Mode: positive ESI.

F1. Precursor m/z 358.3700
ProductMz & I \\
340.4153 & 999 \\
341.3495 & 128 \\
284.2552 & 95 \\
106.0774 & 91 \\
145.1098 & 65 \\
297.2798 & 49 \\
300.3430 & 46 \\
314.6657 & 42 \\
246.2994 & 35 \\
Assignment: Ion formula probably C22H48NO2+. RT = 807 s

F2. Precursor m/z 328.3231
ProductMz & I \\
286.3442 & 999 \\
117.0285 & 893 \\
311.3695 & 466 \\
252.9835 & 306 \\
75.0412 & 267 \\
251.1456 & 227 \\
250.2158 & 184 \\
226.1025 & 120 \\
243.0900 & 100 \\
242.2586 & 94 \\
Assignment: Ion formula probably C20H42NO2+. Much of the strong signal is not assigned to this ion. RT = 808 s

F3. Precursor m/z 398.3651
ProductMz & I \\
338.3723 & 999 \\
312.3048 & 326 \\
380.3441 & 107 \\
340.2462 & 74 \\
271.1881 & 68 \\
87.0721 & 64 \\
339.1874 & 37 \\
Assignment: Ion formula probably C24H48NO3+. This scan alone may not settle the call. Much of the strong signal is not assigned to this ion. RT = 809 s

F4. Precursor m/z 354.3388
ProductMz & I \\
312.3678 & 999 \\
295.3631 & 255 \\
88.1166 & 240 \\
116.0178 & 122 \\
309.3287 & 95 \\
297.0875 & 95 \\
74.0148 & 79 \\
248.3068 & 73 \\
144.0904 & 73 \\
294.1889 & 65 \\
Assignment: Ion formula probably C22H44NO2+. This scan alone may not settle the call. Much of the strong signal is not assigned to this ion. RT = 810 s

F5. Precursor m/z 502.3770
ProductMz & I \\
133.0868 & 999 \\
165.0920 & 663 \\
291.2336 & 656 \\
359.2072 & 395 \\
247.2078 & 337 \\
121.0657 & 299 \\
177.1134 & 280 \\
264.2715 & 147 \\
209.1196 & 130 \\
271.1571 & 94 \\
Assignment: Tentatively CCCCCCCCCc1ccc(OCCOCCOCCOCCOCCOCCO)cc1 or a related isomer (C27H48O7, [M+NH4]+). Class: Benzene and substituted derivatives. RT = 813 s.
Structure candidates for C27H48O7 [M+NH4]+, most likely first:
  CCCCCCCCCc1ccc(OCCOCCOCCOCCOCCOCCO)cc1, p=0.37
  CCCCCCC(C)(C)c1ccc(OCCOCCOCCOCCOCCOCCO)cc1, p=0.29
  CCC(C)CCC(CC)c1ccc(OCCOCCOCCOCCOCCOCCO)cc1, p=0.04
  other, p=0.30

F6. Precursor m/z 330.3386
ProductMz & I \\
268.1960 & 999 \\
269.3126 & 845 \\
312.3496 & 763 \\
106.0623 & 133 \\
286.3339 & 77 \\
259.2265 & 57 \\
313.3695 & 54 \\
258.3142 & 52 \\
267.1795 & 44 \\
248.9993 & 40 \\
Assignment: Ion formula probably C20H44NO2+. Much of the strong signal is not assigned to this ion. RT = 815 s

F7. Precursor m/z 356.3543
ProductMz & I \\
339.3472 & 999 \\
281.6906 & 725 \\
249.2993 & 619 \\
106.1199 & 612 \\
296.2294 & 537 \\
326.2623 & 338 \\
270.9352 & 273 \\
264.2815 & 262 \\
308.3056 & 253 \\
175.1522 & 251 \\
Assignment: Ion formula probably C22H46NO2+. Much of the strong signal is not assigned to this ion. RT = 820 s

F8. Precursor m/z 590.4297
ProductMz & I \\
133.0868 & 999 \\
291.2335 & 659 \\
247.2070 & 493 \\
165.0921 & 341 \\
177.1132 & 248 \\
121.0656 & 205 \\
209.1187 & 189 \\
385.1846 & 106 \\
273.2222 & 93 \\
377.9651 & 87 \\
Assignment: Tentatively CCCCCCCCCc1ccc(OCCOCCOCCOCCOCCOCCOCCOCCO)cc1 or a related isomer (C31H56O9, [M+NH4]+). RT = 821 s.
Structure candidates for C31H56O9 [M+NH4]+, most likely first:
  CCCCCCCCCc1ccc(OCCOCCOCCOCCOCCOCCOCCOCCO)cc1, p=0.33
  CCC(C)CCC(CC)c1ccc(OCCOCCOCCOCCOCCOCCOCCOCCO)cc1, p=0.04
  CCCCCCC(C)(C)c1ccc(OCCOCCOCCOCCOCCOCCOCCOCCO)cc1, p=0.04
  CCCCC(CCCC)c1ccc(OCCOCCOCCOCCOCCOCCOCCOCCO)cc1, p=0.03
  other, p=0.56

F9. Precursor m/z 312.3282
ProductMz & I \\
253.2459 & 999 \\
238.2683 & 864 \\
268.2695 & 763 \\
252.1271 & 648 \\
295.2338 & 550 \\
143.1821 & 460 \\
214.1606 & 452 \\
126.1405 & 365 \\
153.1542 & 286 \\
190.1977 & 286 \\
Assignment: Ion formula probably C20H42NO+. This scan alone may not settle the call. Much of the strong signal is not assigned to this ion. RT = 823 s

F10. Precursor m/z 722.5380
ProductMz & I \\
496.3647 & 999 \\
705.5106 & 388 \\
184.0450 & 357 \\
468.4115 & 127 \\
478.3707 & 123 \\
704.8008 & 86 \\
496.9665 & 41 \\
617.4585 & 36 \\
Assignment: Precursor loses NH3 to 705.5106. Ion formula probably C38H77NO9P+. This scan alone may not settle the call. RT = 823 s

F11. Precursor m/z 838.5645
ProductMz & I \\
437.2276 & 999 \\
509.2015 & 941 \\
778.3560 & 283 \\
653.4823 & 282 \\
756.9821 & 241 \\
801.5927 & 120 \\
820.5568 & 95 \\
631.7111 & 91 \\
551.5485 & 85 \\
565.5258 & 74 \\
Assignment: Ion formula probably C46H81NO10P+. This scan alone may not settle the call. RT = 828 s

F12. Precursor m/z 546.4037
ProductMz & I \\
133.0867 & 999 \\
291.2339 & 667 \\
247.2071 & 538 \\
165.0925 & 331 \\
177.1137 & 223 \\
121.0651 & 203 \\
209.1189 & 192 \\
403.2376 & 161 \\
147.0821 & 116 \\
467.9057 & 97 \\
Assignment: Tentatively CCCCCCCCCc1ccc(OCCOCCOCCOCCOCCOCCOCCO)cc1 or a related isomer (C29H52O8, [M+NH4]+). RT = 829 s.
Structure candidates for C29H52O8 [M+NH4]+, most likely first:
  CCCCCCCCCc1ccc(OCCOCCOCCOCCOCCOCCOCCO)cc1, p=0.21
  CCCCCCC(C)(C)c1ccc(OCCOCCOCCOCCOCCOCCOCCO)cc1, p=0.17
  other, p=0.62

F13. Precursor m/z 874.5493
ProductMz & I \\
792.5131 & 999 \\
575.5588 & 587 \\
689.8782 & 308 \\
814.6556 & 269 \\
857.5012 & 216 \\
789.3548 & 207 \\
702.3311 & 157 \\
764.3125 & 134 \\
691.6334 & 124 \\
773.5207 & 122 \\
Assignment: Ion formula probably C45H81NO13P+. This ion alone may not settle the call. RT = 832 s

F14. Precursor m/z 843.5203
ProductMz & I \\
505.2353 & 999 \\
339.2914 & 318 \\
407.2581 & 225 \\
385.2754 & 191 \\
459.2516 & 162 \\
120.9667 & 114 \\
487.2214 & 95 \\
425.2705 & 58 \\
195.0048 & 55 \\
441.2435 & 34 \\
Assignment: Ion formula probably C46H77NaO10P+. RT = 834 s

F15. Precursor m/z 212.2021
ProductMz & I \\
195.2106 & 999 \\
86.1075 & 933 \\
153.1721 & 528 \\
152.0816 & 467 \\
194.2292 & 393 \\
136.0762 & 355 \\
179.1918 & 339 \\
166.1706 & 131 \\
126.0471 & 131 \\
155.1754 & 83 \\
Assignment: Ion formula probably C13H26NO+. Much of the strong signal is not assigned to this ion. RT = 839 s

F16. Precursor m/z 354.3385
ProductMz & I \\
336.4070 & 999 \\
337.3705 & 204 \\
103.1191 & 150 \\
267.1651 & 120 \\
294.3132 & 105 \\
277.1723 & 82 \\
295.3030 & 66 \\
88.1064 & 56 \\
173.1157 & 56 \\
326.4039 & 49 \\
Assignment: Ion formula probably C22H44NO2+. Much of the strong signal is not assigned to this ion. RT = 841 s

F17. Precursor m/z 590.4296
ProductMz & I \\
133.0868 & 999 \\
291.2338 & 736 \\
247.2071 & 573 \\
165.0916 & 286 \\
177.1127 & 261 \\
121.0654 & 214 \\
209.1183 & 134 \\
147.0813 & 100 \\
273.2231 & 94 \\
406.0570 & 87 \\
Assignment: Tentatively CCCCCCCCCc1ccc(OCCOCCOCCOCCOCCOCCOCCOCCO)cc1 or a related isomer (C31H56O9, [M+NH4]+). RT = 842 s.
Structure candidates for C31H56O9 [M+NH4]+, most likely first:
  CCCCCCCCCc1ccc(OCCOCCOCCOCCOCCOCCOCCOCCO)cc1, p=0.34
  CCC(C)CCC(CC)c1ccc(OCCOCCOCCOCCOCCOCCOCCOCCO)cc1, p=0.04
  CCCCCCC(C)(C)c1ccc(OCCOCCOCCOCCOCCOCCOCCOCCO)cc1, p=0.04
  CCCCC(CCCC)c1ccc(OCCOCCOCCOCCOCCOCCOCCOCCO)cc1, p=0.03
  other, p=0.55

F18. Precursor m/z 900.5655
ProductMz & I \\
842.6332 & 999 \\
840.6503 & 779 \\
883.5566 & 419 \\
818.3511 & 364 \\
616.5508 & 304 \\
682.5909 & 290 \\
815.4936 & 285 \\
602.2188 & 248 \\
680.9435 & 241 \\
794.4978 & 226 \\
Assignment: Ion formula probably C47H83NO13P+. This ion alone may not settle the call. RT = 845 s

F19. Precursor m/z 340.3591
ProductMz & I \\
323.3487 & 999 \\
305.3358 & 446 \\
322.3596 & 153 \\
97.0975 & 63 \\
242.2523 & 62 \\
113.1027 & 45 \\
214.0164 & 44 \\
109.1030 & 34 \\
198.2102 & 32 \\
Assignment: Ion formula probably C22H46NO+. This scan alone may not settle the call. Much of the strong signal is not assigned to this ion. RT = 847 s

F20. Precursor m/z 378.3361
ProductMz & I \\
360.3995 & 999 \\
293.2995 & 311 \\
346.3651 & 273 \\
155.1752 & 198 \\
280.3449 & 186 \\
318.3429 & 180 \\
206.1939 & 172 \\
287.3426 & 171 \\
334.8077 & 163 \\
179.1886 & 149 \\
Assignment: Composition C22H45NNaO2+; not identified further. This ion alone may not settle the call. Much of the strong signal is not assigned to this ion. RT = 849 s

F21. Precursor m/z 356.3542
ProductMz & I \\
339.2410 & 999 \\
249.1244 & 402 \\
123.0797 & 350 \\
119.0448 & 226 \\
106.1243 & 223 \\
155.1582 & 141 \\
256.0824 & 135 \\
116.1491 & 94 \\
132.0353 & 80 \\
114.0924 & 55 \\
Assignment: Ion formula probably C22H46NO2+. Much of the strong signal is not assigned to this ion. RT = 851 s

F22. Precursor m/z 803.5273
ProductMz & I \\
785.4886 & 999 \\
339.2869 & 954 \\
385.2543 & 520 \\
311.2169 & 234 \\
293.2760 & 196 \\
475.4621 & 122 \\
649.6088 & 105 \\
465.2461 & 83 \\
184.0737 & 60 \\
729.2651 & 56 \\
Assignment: Ion formula probably C46H76O9P+. This scan alone may not settle the call. RT = 854 s

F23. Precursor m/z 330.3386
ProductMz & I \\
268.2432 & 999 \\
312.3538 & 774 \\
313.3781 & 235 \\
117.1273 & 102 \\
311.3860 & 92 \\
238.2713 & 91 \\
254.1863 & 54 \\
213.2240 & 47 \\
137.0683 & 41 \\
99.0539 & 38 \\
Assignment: Ion formula probably C20H44NO2+. Much of the strong signal is not assigned to this ion. RT = 856 s

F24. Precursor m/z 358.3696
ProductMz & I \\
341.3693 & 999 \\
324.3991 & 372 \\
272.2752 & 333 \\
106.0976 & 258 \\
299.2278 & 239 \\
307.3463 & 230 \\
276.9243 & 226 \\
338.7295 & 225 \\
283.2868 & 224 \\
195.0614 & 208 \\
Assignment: Ion formula probably C22H48NO2+. Much of the strong signal is not assigned to this ion. RT = 858 s

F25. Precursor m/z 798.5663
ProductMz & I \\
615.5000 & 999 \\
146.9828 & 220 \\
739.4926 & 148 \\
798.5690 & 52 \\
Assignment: Precursor loses C3H9N to 739.4926. Likely formula C42H82NO9P ([M+Na]+, ion C42H82NNaO9P+). RT = 861 s

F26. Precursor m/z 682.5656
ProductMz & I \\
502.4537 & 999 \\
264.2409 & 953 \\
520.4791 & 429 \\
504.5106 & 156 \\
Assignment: Composition C40H76NO7+; not identified further. This scan alone may not settle the call. Much of the strong signal is not assigned to this ion. RT = 863 s

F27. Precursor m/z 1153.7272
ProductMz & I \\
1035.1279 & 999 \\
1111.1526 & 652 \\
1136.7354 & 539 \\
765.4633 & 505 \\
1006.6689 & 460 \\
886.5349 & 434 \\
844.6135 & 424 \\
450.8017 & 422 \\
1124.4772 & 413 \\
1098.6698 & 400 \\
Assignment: Ion formula probably C57H105N2O21+. This ion alone may not settle the call. RT = 865 s

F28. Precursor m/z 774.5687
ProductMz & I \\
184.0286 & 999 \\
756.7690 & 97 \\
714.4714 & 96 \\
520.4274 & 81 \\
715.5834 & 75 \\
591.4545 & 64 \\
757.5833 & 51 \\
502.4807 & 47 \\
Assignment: Likely formula C42H82NO10P ([M+H-H2O]+, ion C42H81NO9P+). This scan alone may not settle the call. RT = 873 s

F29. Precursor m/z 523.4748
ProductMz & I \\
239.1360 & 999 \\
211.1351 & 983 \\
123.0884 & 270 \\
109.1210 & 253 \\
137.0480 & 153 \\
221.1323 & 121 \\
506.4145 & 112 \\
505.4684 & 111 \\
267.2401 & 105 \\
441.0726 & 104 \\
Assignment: Composition C33H63O4+; not identified further. This scan alone may not settle the call. Much of the strong signal is not assigned to this ion. RT = 874 s

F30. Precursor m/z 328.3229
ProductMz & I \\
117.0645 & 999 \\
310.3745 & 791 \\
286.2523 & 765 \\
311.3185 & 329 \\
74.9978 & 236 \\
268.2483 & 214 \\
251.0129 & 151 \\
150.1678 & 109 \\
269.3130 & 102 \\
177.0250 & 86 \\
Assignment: Ion formula probably C20H42NO2+. Much of the strong signal is not assigned to this ion. RT = 875 s

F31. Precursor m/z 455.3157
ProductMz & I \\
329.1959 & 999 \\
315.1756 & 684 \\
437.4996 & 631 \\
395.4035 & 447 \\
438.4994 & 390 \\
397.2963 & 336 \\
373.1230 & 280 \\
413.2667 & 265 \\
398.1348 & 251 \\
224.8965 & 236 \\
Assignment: Ion formula probably C27H44NaO4+. This ion alone may not settle the call. Much of the strong signal is not assigned to this ion. RT = 875 s

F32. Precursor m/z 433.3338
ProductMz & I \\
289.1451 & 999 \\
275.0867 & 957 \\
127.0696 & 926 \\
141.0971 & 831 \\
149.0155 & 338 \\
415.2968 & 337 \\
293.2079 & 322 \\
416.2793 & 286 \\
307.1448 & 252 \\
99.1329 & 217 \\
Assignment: Ion formula probably C27H45O4+. This scan alone may not settle the call. Much of the strong signal is not assigned to this ion. RT = 880 s

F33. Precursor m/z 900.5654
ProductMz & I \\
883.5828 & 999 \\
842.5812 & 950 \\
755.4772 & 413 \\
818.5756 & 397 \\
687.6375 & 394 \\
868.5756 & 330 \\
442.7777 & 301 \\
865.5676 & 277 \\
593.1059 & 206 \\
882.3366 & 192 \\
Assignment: Ion formula probably C47H83NO13P+. This scan alone may not settle the call. RT = 880 s

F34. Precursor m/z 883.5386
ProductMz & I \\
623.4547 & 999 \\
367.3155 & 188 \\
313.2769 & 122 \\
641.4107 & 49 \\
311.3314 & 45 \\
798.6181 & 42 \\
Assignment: A weak lead: PI 38:6, C47H79O13P, [M+H]+. This scan alone may not settle the call. RT = 883 s

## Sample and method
Organism or sample type: Homo sapiens
Instrument: LTQ Orbitrap Velos
Strain: HEK293T
Time: 48 h
Treatment: viral protein orf7b plasmid
Material: cells
Project: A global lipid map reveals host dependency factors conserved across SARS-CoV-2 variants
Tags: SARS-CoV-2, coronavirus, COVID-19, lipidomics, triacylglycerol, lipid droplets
